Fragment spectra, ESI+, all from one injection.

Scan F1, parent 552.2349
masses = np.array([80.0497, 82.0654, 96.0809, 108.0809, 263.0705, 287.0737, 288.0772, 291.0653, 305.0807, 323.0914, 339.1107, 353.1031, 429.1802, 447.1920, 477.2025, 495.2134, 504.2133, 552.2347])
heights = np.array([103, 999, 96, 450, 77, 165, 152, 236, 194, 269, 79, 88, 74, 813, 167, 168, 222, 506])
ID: Mass differences fit C2H5NO2 to 477.2025. Low-mass fragments fit 108.0809 C7H10N+, 96.0809 C6H10N+, 82.0654 C5H8N+, 80.0497 C5H6N+. Formula candidates: C29H34N3O8+ 0.19. It comes off at 7.6 min.

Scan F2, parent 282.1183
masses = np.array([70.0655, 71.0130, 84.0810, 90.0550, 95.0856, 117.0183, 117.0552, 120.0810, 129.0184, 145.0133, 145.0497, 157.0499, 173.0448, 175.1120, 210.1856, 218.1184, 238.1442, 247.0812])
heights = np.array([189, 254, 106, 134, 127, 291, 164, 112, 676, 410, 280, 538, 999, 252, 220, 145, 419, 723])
ion = ["", "C3H3O2+", "", "", "C7H11+", "C4H5O4+", "C5H9O3+", "", "C5H5O4+", "C5H5O5+", "C6H9O4+", "C7H9O4+", "C7H9O5+", "", "", "", "", "C10H15O7+"]
ID: C10H20NO8+; most likely C10H16O8 as [M+NH4]+. No structure assigned. A better scan would help confirm this. Confidence 0.89. It comes off at 7.6 min.

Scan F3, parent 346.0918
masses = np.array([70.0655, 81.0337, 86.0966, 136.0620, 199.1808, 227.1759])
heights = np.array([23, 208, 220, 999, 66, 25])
ion = ["", "C5H5O+", "C5H12N+", "C5H6N5+", "", ""]
ID: [M+H]+ of C11H16N5O6P; a weak lead is COP(=O)(O)OCC1OC(n2cnc3c(N)ncnc32)CC1O or something close to it. Likely class: Purine nucleotides. Confidence 0.51. It comes off at 7.6 min.
Candidates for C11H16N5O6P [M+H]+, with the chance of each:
  COP(=O)(O)OCC1OC(n2cnc3c(N)ncnc32)CC1O 13%
  COC1CC(n2cnc3c(N)ncnc32)OC1COP(=O)(O)O 13%
  something else 74%

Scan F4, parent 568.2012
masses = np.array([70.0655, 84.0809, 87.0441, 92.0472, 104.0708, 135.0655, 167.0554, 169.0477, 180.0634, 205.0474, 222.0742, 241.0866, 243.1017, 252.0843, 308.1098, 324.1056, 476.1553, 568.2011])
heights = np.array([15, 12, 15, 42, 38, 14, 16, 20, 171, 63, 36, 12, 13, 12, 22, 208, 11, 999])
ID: Low-mass fragments fit 135.0655 C5H11O4+, 104.0708 C4H10NO2+, 87.0441 C4H7O2+, 84.0809 C5H10N+, 70.0655 C4H8N+. It comes off at 7.6 min.

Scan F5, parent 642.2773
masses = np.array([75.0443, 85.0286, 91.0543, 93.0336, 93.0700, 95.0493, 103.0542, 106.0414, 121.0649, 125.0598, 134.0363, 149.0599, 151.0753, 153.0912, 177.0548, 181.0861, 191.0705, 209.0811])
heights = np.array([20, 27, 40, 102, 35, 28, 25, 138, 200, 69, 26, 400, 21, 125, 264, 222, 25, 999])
ion = ["", "", "C7H7+", "C6H5O+", "", "", "", "C7H6O+•", "C8H9O+", "C7H9O2+", "", "C9H9O2+", "", "C9H13O2+", "C10H9O3+", "C10H13O3+", "", "C11H13O4+"]
ID: C30H44NO14+; most likely C30H40O14 as [M+NH4]+. No structure assigned. Confidence 0.88. It comes off at 7.7 min.

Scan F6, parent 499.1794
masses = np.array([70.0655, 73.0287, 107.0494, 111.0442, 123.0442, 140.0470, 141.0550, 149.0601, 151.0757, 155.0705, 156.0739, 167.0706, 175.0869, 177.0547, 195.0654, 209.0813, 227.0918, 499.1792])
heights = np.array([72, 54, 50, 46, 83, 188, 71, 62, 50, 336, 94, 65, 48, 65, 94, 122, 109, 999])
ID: Low-mass fragments fit 155.0705 C8H11O3+, 141.0550 C7H9O3+, 123.0442 C7H7O2+, 111.0442 C6H7O2+, 107.0494 C7H7O+, 73.0287 C3H5O2+, 70.0655 C4H8N+. Often a marker: 70.0655 (proline immonium); isomers are possible. It comes off at 7.7 min.

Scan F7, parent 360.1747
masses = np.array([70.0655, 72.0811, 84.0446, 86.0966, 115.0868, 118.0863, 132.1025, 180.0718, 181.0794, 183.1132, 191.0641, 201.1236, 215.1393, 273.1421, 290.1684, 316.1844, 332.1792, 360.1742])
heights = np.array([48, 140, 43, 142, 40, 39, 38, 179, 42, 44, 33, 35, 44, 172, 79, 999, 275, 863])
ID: Mass differences fit CO to 332.1792, CO2 to 316.1844. Low-mass fragments fit 86.0966 C5H12N+, 72.0811 C4H10N+. Formula candidates: C19H26N3O2S+ 0.46. It comes off at 7.8 min.

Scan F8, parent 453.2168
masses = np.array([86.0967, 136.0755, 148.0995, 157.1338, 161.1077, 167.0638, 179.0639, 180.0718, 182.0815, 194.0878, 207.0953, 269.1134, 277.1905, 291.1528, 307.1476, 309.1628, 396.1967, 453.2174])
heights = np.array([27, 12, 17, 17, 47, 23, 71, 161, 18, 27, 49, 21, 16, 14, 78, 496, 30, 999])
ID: Low-mass fragments fit 161.1077 C10H13N2+, 86.0967 C5H12N+. Formula candidates: C21H33N4O5S+ 0.14. It comes off at 7.8 min.

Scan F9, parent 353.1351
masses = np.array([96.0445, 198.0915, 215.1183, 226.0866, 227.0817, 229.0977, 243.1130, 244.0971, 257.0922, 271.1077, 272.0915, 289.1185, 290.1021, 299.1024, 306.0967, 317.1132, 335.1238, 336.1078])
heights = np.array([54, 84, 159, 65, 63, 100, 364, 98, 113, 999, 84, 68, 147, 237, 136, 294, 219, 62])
ion = ["C5H6NO+", "C13H12NO+", "C13H15N2O+", "C14H12NO2+", "C13H11N2O2+", "C13H13N2O2+", "C14H15N2O2+", "C14H14NO3+", "C14H13N2O3+", "C15H15N2O3+", "C15H14NO4+", "C15H17N2O4+", "C15H16NO5+", "C16H15N2O4+", "C15H16NO6+", "C16H17N2O5+", "C16H19N2O6+", "C16H18NO7+"]
ID: C16H21N2O7+; most likely C16H20N2O7 as [M+H]+. No structure assigned. Confidence 0.78. It comes off at 7.8 min.

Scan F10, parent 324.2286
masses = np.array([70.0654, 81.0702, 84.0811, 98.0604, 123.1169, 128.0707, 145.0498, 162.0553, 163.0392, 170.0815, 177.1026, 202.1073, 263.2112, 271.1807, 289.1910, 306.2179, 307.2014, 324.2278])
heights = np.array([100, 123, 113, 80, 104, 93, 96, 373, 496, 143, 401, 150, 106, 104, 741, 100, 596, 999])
ion = ["C4H8N+", "C6H9+", "C5H10N+", "C5H8NO+", "C9H15+", "C6H10NO2+", "", "C9H8NO2+", "C9H7O3+", "C8H12NO3+", "C10H13N2O+", "", "C16H27N2O+", "C17H23N2O+", "C17H25N2O2+", "C17H28N3O2+", "C17H27N2O3+", "C17H30N3O3+ (precursor)"]
ID: Ion formula probably C17H30N3O3+. Confidence 0.90. It comes off at 7.8 min.

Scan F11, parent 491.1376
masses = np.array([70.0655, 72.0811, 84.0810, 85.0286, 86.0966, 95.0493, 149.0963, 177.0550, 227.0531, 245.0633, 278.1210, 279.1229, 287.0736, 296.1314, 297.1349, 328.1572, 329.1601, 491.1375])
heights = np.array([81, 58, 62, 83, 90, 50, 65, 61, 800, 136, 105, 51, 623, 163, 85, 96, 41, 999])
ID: Low-mass fragments fit 149.0963 C10H13O+, 95.0493 C6H7O+, 86.0966 C5H12N+, 85.0286 C4H5O2+, 84.0810 C5H10N+, 72.0811 C4H10N+, 70.0655 C4H8N+. It comes off at 7.8 min.

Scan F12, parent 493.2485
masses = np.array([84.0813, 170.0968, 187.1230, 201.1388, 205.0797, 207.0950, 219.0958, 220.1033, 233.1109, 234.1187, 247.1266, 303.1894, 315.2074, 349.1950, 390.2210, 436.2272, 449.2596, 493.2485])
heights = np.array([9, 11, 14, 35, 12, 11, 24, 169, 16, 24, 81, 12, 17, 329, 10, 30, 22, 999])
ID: Formula candidates: C24H37N4O5S+ 0.27. It comes off at 7.9 min.

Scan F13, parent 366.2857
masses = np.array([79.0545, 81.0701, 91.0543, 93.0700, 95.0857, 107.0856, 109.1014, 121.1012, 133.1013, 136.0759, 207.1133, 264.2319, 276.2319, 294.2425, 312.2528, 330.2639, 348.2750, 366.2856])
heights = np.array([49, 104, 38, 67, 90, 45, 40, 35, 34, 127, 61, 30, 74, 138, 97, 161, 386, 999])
ion = ["C6H7+", "C6H9+", "C7H7+", "C7H9+", "C7H11+", "C8H11+", "C8H13+", "C9H13+", "C10H13+", "C8H10NO+", "", "C17H30NO+", "C18H30NO+", "C18H32NO2+", "C18H34NO3+", "C18H36NO4+", "C18H38NO5+", "C18H40NO6+ (precursor)"]
ID: C18H40NO6+; most likely C18H39NO6 as [M+H]+. No structure assigned. Confidence 0.76. It comes off at 7.9 min.

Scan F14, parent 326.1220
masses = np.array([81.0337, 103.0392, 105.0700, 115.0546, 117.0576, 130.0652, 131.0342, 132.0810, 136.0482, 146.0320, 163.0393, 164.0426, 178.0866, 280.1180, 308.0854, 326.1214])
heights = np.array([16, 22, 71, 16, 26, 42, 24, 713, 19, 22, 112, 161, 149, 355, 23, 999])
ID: Low-mass fragments fit 132.0810 C9H10N+, 130.0652 C9H8N+, 105.0700 C8H9+. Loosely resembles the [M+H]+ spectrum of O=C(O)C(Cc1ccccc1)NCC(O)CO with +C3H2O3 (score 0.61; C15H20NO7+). It comes off at 7.9 min.

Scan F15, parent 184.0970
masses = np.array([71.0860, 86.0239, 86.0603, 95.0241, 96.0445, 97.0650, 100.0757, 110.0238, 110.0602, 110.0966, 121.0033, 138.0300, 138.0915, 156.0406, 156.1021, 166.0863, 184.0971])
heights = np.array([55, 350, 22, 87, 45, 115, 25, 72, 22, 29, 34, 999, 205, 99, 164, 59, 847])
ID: C9H14NO3+; most likely C9H13NO3 as [M+H]+. No structure assigned. It comes off at 7.9 min.

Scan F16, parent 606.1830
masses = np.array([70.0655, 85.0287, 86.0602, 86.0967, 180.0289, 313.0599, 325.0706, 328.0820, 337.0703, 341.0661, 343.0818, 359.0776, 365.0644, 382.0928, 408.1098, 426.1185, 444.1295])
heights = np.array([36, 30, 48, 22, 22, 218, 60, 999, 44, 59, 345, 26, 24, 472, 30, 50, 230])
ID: Mass differences fit C6H10O5 to 444.1295. Formula candidates: C28H32NO14+ 0.72. Top candidate: [M+NH4]+ of C28H28O14. Assuming C28H32NO14+: main product ions: 444.1295 C22H22NO9+, 426.1185 C22H20NO8+, 382.0928 C20H16NO7+, 343.0818 C18H15O7+, 341.0661 C18H13O7+, 337.0703 C19H13O6+, 328.0820 C17H14NO6+, 325.0706 C18H13O6+. It comes off at 8.0 min.

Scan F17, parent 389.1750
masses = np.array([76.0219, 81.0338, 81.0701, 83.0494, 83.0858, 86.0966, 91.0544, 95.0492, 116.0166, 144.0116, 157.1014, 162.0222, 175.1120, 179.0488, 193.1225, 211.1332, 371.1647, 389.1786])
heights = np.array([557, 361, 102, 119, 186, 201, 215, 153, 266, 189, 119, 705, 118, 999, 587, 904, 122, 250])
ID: Mass differences fit H2O to 371.1647. Low-mass fragments fit 157.1014 C12H13+, 95.0492 C6H7O+, 91.0544 C7H7+, 86.0966 C5H12N+, 83.0858 C6H11+, 83.0494 C5H7O+, 81.0701 C6H9+, 81.0338 C5H5O+. Often a marker: 91.0544 (benzyl or tropylium), 86.0966 (leucine or isoleucine immonium); isomers are possible. Formula candidates: C17H29N2O6S+ 0.47. It comes off at 8.0 min.

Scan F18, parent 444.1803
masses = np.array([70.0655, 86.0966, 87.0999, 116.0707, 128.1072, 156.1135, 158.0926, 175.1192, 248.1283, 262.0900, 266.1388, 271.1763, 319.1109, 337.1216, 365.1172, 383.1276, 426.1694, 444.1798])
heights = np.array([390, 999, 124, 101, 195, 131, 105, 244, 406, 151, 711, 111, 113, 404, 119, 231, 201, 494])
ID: Mass differences fit H2O to 426.1694. Formula candidates: C19H30N3O7S+ 0.61. Top candidate: [M+H]+ of C19H29N3O7S. Assuming C19H30N3O7S+: assigned ions: 426.1694 C19H28N3O6S+, 383.1276 C17H23N2O6S+, 365.1172 C17H21N2O5S+, 337.1216 C16H21N2O4S+, 319.1109 C16H19N2O3S+, 266.1388 C14H20NO4+, 262.0900 C14H16NO2S+, 248.1283 C14H18NO3+, 158.0926 C6H12N3O2+, 156.1135 C7H14N3O+, 128.1072 C7H14NO+, 116.0707 C5H10NO2+, 86.0966 C5H12N+, 70.0655 C4H8N+. It comes off at 8.0 min.

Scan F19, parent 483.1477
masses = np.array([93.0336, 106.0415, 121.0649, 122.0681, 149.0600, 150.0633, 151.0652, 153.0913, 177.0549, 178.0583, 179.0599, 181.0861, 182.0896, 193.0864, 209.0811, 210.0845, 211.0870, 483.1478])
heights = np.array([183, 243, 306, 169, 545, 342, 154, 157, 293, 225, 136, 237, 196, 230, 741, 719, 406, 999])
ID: Low-mass fragments fit 121.0649 C8H9O+, 93.0336 C6H5O+. It comes off at 8.0 min.

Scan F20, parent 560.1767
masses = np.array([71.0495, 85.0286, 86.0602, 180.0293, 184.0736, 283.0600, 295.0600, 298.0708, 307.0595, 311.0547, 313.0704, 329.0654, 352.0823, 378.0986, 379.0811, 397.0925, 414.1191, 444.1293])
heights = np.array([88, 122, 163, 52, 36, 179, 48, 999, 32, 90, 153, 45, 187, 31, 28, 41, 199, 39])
ion = ["C4H7O+", "C4H5O2+", "C4H8NO+", "C8H6NO4+", "", "C16H11O5+", "C17H11O5+", "C16H12NO5+", "", "C17H11O6+", "C17H13O6+", "C17H13O7+", "C19H14NO6+", "", "", "C21H17O8+", "C21H20NO8+", ""]
ID: C27H30NO12+; most likely C27H29NO12 as [M+H]+. No structure assigned. Confidence 0.79. It comes off at 8.1 min.

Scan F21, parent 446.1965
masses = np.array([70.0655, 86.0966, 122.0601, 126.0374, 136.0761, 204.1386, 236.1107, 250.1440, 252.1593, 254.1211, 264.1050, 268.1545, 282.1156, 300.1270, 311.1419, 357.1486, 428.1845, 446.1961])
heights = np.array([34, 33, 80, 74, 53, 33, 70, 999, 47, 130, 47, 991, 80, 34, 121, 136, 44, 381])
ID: Low-mass fragments fit 136.0761 C8H10NO+, 122.0601 C7H8NO+. Formula candidates: C19H32N3O7S+ 0.47. It comes off at 8.1 min.

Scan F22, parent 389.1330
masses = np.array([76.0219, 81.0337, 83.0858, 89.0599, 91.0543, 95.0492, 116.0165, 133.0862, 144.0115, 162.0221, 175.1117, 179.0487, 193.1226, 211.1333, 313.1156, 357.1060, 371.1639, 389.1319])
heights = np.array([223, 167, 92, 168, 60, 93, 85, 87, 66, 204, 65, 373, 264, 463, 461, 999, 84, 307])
ion = ["", "C5H5O+", "C6H11+", "C4H9O2+", "C7H7+", "C6H7O+", "", "C6H13O3+", "", "", "C12H15O+", "C13H7O+", "C12H17O2+", "C12H19O3+", "C15H18N2NaO4+", "C16H18N2NaO6+", "", "C17H22N2NaO7+ (precursor)"]
ID: C17H22N2NaO7+; most likely C17H22N2O7 as [M+Na]+. No structure assigned. This ion alone may not settle the call. Confidence 0.85. It comes off at 8.1 min.

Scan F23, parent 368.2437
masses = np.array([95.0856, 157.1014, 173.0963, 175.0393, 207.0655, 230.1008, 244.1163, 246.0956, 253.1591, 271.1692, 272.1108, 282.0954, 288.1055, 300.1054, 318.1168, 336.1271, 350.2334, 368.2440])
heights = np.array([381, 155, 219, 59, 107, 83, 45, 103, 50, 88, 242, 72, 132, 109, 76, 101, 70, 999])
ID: Mass differences fit H2O to 350.2334. Low-mass fragments fit 157.1014 C12H13+, 95.0856 C7H11+. It comes off at 8.1 min.

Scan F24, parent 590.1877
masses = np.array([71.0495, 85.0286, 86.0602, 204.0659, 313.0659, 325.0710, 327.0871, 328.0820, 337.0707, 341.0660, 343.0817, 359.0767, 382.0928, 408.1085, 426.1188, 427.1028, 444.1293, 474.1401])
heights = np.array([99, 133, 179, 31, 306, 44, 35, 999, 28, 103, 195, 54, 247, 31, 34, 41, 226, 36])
ion = ["C4H7O+", "C4H5O2+", "C4H8NO+", "", "", "C18H13O6+", "", "C17H14NO6+", "", "C18H13O7+", "C18H15O7+", "C18H15O8+", "C20H16NO7+", "", "", "C22H19O9+", "C22H22NO9+", ""]
ID: Ion formula probably C28H32NO13+. Confidence 0.59. It comes off at 8.1 min.

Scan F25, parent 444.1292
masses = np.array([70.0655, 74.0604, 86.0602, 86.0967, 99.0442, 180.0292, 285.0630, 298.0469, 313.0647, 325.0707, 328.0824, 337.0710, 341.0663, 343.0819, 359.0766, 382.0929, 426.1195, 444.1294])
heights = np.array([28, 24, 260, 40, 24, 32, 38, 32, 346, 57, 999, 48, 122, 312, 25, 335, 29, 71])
ion = ["", "", "C4H8NO+", "", "", "", "", "", "", "C18H13O6+", "C17H14NO6+", "C19H13O6+", "C18H13O7+", "C18H15O7+", "", "C20H16NO7+", "", "C22H22NO9+ (precursor)"]
ID: Ion formula probably C22H22NO9+. This ion alone may not settle the call. Confidence 0.56. It comes off at 8.1 min.

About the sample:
Study organism: Solanum lycopersicum
MS platform: Q Exactive
Preparation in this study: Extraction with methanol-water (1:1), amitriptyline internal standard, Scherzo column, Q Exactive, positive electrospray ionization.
Material: soil
Extract: methanol-water (1:1)
Method: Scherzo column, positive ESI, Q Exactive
Title: Tomato Endophyte Positive Mode
Repository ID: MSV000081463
